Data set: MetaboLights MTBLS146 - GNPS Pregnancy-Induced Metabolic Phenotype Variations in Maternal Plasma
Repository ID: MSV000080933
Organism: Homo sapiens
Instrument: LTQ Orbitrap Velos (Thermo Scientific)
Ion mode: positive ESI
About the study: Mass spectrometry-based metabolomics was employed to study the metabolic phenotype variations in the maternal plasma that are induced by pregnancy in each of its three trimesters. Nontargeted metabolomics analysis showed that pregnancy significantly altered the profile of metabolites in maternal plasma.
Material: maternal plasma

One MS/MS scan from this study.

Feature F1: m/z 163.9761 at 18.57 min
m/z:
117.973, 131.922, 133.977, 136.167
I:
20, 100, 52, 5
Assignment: Likely inorganic or metal-containing ion. (p = 0.80)
